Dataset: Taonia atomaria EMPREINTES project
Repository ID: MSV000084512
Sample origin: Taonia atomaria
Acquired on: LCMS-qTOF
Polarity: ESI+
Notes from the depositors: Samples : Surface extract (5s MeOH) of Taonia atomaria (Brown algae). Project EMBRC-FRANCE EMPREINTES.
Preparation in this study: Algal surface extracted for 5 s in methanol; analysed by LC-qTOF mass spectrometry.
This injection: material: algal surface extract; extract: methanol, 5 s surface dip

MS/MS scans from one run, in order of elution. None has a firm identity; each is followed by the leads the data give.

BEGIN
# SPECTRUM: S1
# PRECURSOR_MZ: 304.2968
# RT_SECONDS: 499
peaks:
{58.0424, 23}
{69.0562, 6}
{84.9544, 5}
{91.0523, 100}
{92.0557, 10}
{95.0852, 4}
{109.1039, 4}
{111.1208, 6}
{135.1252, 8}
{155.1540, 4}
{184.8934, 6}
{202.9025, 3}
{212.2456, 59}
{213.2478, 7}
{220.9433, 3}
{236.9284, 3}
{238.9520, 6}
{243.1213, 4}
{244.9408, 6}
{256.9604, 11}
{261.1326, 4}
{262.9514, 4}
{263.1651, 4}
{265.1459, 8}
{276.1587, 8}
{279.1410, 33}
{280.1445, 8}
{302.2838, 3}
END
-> Ion formula C21H38N+; adduct and structure open. A better scan would help confirm this. Much of the strong signal is not assigned to this ion.

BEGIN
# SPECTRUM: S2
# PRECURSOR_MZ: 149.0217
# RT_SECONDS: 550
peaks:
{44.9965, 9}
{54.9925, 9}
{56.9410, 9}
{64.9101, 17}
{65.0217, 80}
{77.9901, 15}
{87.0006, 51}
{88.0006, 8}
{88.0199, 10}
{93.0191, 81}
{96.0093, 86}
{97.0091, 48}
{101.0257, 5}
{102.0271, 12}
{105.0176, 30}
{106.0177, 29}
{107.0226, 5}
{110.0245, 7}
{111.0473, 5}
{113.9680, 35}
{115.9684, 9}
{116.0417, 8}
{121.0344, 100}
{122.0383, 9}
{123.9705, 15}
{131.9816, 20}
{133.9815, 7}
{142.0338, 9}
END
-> Best ion formula, uncertain: C8H5O3+. A better scan would help confirm this. Much of the strong signal is not assigned to this ion.

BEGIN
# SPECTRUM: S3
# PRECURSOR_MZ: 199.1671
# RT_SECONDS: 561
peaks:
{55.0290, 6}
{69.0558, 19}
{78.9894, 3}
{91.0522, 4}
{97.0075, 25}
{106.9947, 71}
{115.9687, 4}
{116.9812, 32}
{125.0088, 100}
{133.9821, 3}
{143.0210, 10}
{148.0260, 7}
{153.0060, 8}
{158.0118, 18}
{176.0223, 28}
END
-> Best ion formula, uncertain: C12H23O2+. A better scan would help confirm this. Much of the strong signal is not assigned to this ion.

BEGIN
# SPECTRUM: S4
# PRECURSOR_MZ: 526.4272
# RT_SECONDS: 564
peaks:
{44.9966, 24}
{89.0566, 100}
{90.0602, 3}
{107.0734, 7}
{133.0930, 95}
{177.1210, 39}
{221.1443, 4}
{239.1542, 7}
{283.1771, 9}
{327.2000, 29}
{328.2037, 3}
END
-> Ion formula C27H60NO8+; adduct and structure open. A better scan would help confirm this.

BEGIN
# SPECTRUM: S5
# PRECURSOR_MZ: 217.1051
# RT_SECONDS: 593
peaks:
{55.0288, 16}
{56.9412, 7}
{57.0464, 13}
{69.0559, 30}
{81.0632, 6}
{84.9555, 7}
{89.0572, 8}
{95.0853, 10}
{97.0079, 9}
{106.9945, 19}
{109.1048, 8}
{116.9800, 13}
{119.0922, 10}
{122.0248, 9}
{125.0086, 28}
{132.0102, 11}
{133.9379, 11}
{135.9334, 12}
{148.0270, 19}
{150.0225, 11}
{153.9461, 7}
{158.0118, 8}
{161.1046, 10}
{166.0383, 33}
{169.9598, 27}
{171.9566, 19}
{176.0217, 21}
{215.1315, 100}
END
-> Fragments with one fitting formula: 95.0853 C7H11+, 55.0288 C2H3N2+.

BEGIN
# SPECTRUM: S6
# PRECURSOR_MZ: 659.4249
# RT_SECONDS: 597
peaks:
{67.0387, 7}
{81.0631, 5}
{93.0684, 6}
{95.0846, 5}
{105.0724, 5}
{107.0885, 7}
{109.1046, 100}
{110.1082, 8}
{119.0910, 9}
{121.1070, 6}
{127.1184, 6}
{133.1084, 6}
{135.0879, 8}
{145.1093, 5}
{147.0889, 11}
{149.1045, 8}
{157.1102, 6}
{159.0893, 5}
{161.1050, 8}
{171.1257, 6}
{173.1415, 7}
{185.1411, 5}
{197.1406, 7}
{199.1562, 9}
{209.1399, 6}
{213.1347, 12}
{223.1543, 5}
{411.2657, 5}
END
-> Ion formula C42H59O6+; adduct and structure open. A better scan would help confirm this. Much of the strong signal is not assigned to this ion.

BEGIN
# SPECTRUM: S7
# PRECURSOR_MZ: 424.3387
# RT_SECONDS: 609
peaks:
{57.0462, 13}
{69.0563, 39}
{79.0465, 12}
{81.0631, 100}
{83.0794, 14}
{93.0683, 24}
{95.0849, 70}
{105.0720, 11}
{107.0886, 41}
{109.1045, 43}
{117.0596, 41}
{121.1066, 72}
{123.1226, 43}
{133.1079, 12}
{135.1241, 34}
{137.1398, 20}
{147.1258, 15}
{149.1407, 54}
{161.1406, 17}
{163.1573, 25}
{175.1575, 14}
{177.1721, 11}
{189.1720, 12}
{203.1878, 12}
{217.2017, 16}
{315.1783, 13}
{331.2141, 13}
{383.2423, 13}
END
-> Ion formula C25H46NO4+; adduct and structure open. Much of the strong signal is not assigned to this ion.

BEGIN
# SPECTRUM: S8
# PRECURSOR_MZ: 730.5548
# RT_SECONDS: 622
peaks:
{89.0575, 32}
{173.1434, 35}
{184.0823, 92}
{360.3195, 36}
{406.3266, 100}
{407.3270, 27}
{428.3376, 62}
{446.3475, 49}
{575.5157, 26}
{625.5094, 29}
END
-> Best ion formula, uncertain: C44H76NO7+.
Fragment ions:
575.5157 C41H67O+
446.3475 C24H48NO6+
428.3376 C24H46NO5+
184.0823 C5H14NO6+

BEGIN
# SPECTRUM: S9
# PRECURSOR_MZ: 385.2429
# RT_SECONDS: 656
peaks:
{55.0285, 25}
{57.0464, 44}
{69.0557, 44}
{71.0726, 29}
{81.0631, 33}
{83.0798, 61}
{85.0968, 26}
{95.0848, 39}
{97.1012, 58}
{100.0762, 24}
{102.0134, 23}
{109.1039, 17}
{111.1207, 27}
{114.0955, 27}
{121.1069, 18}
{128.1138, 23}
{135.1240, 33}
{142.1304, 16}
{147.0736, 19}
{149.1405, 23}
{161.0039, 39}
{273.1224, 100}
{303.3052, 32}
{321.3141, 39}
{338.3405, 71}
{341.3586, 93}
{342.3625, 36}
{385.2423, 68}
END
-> Fragments with one fitting formula: 149.1405 C5H17N4O+, 97.1012 C7H13+, 55.0285 C2H3N2+.

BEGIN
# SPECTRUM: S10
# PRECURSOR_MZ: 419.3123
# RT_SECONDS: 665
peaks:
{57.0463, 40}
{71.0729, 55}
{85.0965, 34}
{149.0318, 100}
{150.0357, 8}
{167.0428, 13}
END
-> Ion formula C26H43O4+; adduct and structure open. A better scan would help confirm this. Much of the strong signal is not assigned to this ion.

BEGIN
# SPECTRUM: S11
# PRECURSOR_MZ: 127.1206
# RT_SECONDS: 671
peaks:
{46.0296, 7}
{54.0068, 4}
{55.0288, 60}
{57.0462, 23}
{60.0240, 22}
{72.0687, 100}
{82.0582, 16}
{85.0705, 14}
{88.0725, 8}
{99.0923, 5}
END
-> C7H15N2+; most likely C7H14N2 as [M+H]+. No structure assigned. Confidence 0.74.
Fragment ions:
99.0923 C5H11N2+ loss of C2H4
55.0288 C2H3N2+ loss of C5H12

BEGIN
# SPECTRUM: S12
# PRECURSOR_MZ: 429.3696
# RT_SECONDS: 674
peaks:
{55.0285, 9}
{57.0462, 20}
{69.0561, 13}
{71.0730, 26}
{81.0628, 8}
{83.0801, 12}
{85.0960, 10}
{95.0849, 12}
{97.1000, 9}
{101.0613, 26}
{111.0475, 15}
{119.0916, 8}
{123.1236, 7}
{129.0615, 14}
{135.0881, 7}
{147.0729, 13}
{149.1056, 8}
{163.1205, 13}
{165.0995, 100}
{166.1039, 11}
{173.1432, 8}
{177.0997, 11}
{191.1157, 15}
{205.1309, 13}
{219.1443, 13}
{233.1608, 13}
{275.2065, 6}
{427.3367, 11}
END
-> Best ion formula, uncertain: C29H49O2+. A better scan would help confirm this. Much of the strong signal is not assigned to this ion.

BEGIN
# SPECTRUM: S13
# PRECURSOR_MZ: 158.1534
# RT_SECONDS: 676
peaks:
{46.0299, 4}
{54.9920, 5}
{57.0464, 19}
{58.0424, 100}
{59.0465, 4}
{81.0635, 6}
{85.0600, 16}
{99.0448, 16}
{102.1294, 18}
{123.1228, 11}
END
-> Ranked ion formulas (unconfirmed): C9H20NO+ (score 0.14, explains 31%).

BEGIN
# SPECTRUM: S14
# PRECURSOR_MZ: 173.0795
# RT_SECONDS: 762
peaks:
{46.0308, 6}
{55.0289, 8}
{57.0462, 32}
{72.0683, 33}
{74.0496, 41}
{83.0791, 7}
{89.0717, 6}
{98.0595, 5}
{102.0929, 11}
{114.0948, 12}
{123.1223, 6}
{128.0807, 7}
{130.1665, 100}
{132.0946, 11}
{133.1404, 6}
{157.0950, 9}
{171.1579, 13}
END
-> Fragments with one fitting formula: 55.0289 C2H3N2+.

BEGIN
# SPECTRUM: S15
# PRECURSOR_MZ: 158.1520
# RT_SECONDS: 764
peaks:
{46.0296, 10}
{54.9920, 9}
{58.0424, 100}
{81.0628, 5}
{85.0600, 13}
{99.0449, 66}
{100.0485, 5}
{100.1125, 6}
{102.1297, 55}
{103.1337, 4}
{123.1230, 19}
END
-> Best ion formula, uncertain: C9H20NO+. A better scan would help confirm this.

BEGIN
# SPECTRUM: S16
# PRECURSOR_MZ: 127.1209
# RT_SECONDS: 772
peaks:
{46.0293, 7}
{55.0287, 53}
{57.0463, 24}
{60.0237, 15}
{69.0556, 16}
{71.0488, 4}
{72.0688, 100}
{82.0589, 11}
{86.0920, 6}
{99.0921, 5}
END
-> Fragments with one fitting formula: 55.0287 C2H3N2+.

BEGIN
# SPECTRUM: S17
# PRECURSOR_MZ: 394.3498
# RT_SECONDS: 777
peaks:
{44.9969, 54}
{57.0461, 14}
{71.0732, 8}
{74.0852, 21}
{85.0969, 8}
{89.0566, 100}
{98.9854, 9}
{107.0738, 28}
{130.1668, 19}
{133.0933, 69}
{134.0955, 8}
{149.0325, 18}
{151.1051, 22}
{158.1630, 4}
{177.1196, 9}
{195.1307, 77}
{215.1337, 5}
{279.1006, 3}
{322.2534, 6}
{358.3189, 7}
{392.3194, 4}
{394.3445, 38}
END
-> Best ion formula, uncertain: C21H48NO5+. The call may need more than this one scan. Much of the strong signal is not assigned to this ion.

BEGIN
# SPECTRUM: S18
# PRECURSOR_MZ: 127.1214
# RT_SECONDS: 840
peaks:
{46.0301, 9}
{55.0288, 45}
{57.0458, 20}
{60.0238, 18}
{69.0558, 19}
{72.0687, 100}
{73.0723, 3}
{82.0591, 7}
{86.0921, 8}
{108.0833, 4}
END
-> C7H15N2+; most likely C7H14N2 as [M+H]+. No structure assigned. Confidence 0.75.
Fragment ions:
57.0458 C2H5N2+ loss of C5H10
55.0288 C2H3N2+ loss of C5H12

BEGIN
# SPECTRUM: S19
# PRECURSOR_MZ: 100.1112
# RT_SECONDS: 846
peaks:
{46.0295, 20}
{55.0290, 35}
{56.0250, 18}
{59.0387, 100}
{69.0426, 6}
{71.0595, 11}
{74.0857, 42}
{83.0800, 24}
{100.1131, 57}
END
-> Best ion formula, uncertain: C6H14N+. A better scan would help confirm this. Much of the strong signal is not assigned to this ion.
